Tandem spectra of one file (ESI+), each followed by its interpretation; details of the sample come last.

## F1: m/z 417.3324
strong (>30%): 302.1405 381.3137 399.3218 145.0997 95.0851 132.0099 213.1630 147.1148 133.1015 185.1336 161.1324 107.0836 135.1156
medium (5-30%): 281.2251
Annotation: Mass differences fit H2O to 399.3218, 2 H2O to 381.3137. Eluted at 5.2 min.

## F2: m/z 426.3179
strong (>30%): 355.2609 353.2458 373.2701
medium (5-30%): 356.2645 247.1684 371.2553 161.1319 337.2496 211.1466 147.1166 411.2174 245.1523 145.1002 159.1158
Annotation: Ion formula probably C24H44NO5+. Another ion of the same compound would help confirm this. Eluted at 5.3 min.

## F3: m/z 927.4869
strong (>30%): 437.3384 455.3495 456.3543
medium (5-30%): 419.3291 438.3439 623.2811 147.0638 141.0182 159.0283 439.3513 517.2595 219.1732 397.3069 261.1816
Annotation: C47H75O18+; most likely C47H74O18 as [M+H]+. No structure assigned. Eluted at 5.3 min.

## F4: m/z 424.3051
strong (>30%): 353.2464 [C24H33O2+ (loss of H9NO3)] 335.2368 [C24H31O+ (loss of H11NO4)] 371.2566 [C24H35O3+ (loss of 2 H2O + NH3)]
medium (5-30%): 317.2245 253.1572 245.1522 271.1668 354.2512 127.0875 147.1167 [C11H15+] 285.1849 297.1830 163.1105 211.1469 [C16H19+]
Annotation: Tentatively 7-Ketodeoxycholic acid, CC(CCC(=O)O)C1CCC2C3C(=O)CC4CC(O)CCC4(C)C3CC(O)C12C (C24H38O5, [M+NH4]+). Likely class: Steroids and steroid derivatives. Eluted at 5.5 min.
Structure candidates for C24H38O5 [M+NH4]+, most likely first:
- 7-Ketodeoxycholic acid, CC(CCC(=O)O)C1CCC2C3C(=O)CC4CC(O)CCC4(C)C3CC(O)C12C: 63%
- something else: 37%

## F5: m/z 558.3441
strong (>30%): 504.3125 379.2985 [C27H39O+ (loss of C2H13NO6S)] 505.3160
medium (5-30%): 145.1011 [C11H13+] 253.1934 126.0227 [C2H8NO3S+] 380.3025 227.1795 [C17H23+] 159.1162 [C12H15+] 502.2957 506.3188 255.2089 250.1092 [C13H16NO4+] 241.1945 [C18H25+]
Annotation: [M+H]+ of C29H51NO7S; a weak lead is CC(CCCC(C)C1CCC2C3C(O)CC4CC(O)CCC4(C)C3CC(O)C12C)C(=O)NCCS(=O)(=O)O or something close to it. Likely class: Steroids and steroid derivatives. Eluted at 5.5 min.
Structure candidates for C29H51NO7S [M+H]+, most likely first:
- CC(CCCC(C)C1CCC2C3C(O)CC4CC(O)CCC4(C)C3CC(O)C12C)C(=O)NCCS(=O)(=O)O: 40%
- CC(CCCC(C)C1CCC2C3C(O)CC4CC(O)CC(O)C4(C)C3CCC12C)C(=O)NCCS(=O)(=O)O: 6%
- something else: 54%

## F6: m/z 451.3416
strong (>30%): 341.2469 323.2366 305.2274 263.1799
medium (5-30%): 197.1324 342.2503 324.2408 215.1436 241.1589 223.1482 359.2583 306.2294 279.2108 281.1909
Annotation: C27H47O5+; most likely C27H46O5 as [M+H]+. No structure assigned. Much of the strong signal is not assigned to this ion. Eluted at 5.6 min.

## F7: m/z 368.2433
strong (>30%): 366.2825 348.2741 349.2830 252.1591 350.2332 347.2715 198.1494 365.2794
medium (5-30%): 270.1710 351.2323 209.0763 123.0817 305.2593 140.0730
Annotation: Ion formula probably C20H34NO5+. Eluted at 5.6 min.

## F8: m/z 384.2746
strong (>30%): 384.2758 [C21H38NO5+ precursor] 163.1485 [C12H19+] 121.1014 [C9H13+] 107.0856 [C8H11+]
medium (5-30%): 181.1589 [C12H21O+] 95.0853 [C7H11+] 159.1177 [C12H15+] 145.1016 [C11H13+] 135.1172 [C10H15+] 187.1504 [C14H19+ (loss of C7H19NO5)] 144.1034 [C7H14NO2+] 147.1165 [C11H15+] 149.1320 [C11H17+] 111.0797 [C7H11O+]
Annotation: Ion formula probably C21H38NO5+. Eluted at 5.6 min.

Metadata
Species: Homo sapiens
Mass spectrometer: maXis
Extract: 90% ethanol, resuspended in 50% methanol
Material: feces (swab extract)
Method: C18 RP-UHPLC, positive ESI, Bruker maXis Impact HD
Study: feeding study
